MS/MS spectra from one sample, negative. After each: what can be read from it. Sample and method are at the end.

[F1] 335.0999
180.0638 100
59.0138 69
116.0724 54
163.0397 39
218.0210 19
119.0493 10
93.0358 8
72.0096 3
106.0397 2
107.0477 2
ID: Fragments with one fitting formula: 116.0724 C5H10NO2-, 59.0138 C2H3O2-. Ranked ion formulas (unconfirmed): C14H15N4O6- 0.46. Retention 4.9 min.

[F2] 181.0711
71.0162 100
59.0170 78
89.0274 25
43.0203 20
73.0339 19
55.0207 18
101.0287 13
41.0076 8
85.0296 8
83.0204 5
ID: Fragment formulas: 85.0296 C4H5O2-, 43.0203 C2H3O-. Ion C6H13O6-, likely [M-H]- of C6H14O6; structure open. Some main peaks are unassigned, so the spectrum may be mixed. Retention 4.9 min.

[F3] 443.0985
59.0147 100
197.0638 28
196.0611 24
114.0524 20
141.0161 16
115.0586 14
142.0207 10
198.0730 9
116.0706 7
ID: Fragments with one fitting formula: 116.0706 C5H10NO2-, 59.0147 C2H3O2-. Retention 5.1 min.

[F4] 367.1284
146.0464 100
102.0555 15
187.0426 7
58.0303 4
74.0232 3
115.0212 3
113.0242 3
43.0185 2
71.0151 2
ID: Fragments with one fitting formula: 102.0555 C4H8NO2-. Ranked ion formulas (unconfirmed): C12H23N4O7S- 0.11. Retention 4.5 min.

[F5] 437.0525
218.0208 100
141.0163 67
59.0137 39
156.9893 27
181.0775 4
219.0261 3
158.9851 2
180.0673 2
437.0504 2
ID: The ion at 218.0208 would be the monomer if this is a proton-bound dimer. Fragments with one fitting formula: 59.0137 C2H3O2-. Ranked ion formulas (unconfirmed): C14H19N2O10P2- 0.08. Retention 4.9 min.

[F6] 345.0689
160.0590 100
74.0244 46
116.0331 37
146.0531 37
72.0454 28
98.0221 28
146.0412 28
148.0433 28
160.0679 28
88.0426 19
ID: Fragments with one fitting formula: 74.0244 C2H4NO2-, 72.0454 C3H6NO-. Possible markers: 74.0244 (glycinate). Retention 4.5 min.

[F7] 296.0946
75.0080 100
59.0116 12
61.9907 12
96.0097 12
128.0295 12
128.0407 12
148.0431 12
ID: Fragments with one fitting formula: 96.0097 C4H2NO2-, 75.0080 C2H3O3-. Retention 4.7 min.

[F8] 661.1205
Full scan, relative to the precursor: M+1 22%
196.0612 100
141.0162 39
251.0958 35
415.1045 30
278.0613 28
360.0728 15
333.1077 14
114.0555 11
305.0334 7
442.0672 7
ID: Ranked ion formulas (unconfirmed): C21H29N2O22- 0.09. Retention 5.1 min.

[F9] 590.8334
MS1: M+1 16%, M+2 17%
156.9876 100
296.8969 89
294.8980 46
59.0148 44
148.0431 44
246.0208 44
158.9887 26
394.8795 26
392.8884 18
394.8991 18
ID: Reads as inorganic or metal-containing ion. Retention 4.8 min.

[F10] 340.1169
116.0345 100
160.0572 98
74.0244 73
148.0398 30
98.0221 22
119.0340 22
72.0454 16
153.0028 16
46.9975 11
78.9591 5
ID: Fragments with one fitting formula: 116.0345 C4H6NO3-, 74.0244 C2H4NO2-, 72.0454 C3H6NO-. Possible markers: 74.0244 (glycinate). The spectrum may be mixed. Retention 4.6 min.

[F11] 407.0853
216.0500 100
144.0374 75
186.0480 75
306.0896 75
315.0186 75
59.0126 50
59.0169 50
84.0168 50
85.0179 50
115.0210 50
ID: Fragments with one fitting formula: 59.0126 C2H3O2-. Retention 4.7 min.

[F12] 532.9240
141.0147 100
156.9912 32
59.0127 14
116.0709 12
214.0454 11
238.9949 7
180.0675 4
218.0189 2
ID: Fragments with one fitting formula: 116.0709 C5H10NO2-, 59.0127 C2H3O2-. Retention 4.9 min.

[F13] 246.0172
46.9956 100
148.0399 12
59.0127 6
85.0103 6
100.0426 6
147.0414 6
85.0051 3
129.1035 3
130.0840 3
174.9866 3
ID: Neutral losses: H3PO4 to 148.0399. Fragments with one fitting formula: 59.0127 C2H3O2-. Retention 4.5 min.

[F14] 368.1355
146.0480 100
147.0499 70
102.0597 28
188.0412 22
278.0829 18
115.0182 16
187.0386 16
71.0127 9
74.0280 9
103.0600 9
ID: Fragments with one fitting formula: 71.0127 C3H3O2-. Retention 4.4 min.

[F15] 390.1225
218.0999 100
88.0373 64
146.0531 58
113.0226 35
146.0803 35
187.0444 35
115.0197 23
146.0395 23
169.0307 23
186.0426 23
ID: Neutral losses: C8H13NO5 to 187.0444. Retention 4.5 min.

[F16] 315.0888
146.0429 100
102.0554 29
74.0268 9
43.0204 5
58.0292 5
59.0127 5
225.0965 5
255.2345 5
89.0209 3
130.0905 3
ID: Fragments with one fitting formula: 102.0554 C4H8NO2-, 58.0292 C2H4NO-, 43.0204 C2H3O-. Retention 4.5 min.

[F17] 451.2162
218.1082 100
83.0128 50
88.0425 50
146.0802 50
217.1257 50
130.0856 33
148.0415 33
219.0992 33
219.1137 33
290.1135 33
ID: Unassigned. The spectrum may be mixed. Retention 4.6 min.

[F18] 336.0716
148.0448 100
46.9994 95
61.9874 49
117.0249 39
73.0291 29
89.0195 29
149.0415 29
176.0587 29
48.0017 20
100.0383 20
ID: Fragments with one fitting formula: 73.0291 C3H5O2-. Retention 4.6 min.

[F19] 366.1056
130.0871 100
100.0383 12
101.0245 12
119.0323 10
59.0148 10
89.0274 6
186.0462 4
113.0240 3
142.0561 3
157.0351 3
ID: Fragments with one fitting formula: 101.0245 C4H5O3-, 59.0148 C2H3O2-. Retention 4.4 min.

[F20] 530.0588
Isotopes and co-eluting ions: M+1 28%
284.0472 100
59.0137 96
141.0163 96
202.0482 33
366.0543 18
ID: Fragments with one fitting formula: 59.0137 C2H3O2-. Ranked ion formulas (unconfirmed): C15H22N3O14P2- 0.64. Top candidate: [M-H]- of C15H23N3O14P2. Retention 5.0 min.

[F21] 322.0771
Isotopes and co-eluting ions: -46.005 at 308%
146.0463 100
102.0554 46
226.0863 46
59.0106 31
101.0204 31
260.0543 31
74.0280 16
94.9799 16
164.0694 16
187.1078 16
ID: Neutral losses: C6H8O6 to 146.0463. Fragments with one fitting formula: 102.0554 C4H8NO2-. Retention 4.5 min.

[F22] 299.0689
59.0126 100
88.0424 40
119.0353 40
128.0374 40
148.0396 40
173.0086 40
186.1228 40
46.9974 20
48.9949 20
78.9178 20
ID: Fragments with one fitting formula: 59.0126 C2H3O2-. The spectrum may be mixed. Retention 4.7 min.

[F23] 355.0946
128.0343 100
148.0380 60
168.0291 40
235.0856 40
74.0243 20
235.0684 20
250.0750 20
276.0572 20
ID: Fragments with one fitting formula: 74.0243 C2H4NO2-. Possible markers: 74.0243 (glycinate). The spectrum may be mixed. Retention 4.7 min.

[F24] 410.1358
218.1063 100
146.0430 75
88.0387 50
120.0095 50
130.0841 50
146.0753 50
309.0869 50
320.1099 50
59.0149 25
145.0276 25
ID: Fragments with one fitting formula: 59.0149 C2H3O2-. Retention 4.5 min.

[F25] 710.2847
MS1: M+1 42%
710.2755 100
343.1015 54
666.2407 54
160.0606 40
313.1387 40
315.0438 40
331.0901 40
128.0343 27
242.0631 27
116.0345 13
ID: Fragments with one fitting formula: 116.0345 C4H6NO3-. Ranked ion formulas (unconfirmed): C30H48NO18- 0.37. Retention 4.7 min.

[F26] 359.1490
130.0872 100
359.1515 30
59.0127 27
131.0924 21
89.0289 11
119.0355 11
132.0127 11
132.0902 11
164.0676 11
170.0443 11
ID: Fragments with one fitting formula: 59.0127 C2H3O2-. Retention 4.4 min.

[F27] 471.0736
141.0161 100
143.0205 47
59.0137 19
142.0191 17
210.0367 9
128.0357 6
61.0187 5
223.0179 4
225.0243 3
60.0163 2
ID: Fragments with one fitting formula: 128.0357 C5H6NO3-, 59.0137 C2H3O2-. Ranked ion formulas (unconfirmed): C18H19N2O11S- 0.17. Retention 5.1 min.

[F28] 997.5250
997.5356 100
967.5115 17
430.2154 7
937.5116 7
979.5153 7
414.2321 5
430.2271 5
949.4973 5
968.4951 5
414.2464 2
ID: Neutral losses: H2O to 979.5153, CH2O to 967.5115. Retention 4.4 min.

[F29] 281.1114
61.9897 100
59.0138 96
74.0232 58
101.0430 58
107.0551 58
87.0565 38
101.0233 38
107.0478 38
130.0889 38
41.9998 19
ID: Fragments with one fitting formula: 87.0565 C3H7N2O-, 59.0138 C2H3O2-. Retention 4.5 min.

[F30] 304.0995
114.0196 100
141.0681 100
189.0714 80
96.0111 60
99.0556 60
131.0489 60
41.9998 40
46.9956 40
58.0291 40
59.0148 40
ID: Fragment formulas: 189.0714 C7H13N2O2S-, 141.0681 C6H9N2O2-, 114.0196 C4H4NO3-, 96.0111 CH6NO2S-. [M-H]- of C11H19N3O5S; a weak lead is N(alpha)-acetyl-methionyl-asparagine, CSCCC(NC(C)=O)C(=O)NC(CC(N)=O)C(=O)O or something close to it. Class: Carboxylic acids and derivatives. Retention 4.6 min.
Structure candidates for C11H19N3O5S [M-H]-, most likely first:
N(alpha)-acetyl-methionyl-asparagine, CSCCC(NC(C)=O)C(=O)NC(CC(N)=O)C(=O)O, p=0.41
other, p=0.59

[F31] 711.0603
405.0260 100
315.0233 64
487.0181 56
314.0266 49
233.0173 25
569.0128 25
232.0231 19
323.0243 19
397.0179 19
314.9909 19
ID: Ranked ion formulas (unconfirmed): C28H24O20P- 0.16. Retention 5.2 min.

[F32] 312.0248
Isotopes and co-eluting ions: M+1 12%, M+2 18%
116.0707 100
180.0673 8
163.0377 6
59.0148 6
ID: Fragments with one fitting formula: 59.0148 C2H3O2-. Retention 4.9 min.

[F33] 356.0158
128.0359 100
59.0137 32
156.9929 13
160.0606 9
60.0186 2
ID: Fragments with one fitting formula: 59.0137 C2H3O2-. Retention 4.8 min.

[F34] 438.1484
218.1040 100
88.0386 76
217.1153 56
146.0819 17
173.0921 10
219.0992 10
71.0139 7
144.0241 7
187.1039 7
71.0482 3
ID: Fragments with one fitting formula: 146.0819 C6H12NO3-, 71.0139 C3H3O2-. The spectrum may be mixed. Retention 4.6 min.

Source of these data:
Organism or sample type: Homo sapiens
Instrument: ABI Sciex 6600 TripleTOF
Strain: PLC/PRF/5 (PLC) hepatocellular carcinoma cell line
Genotype: circLARP2 knockout
Material: Cultured cells
Run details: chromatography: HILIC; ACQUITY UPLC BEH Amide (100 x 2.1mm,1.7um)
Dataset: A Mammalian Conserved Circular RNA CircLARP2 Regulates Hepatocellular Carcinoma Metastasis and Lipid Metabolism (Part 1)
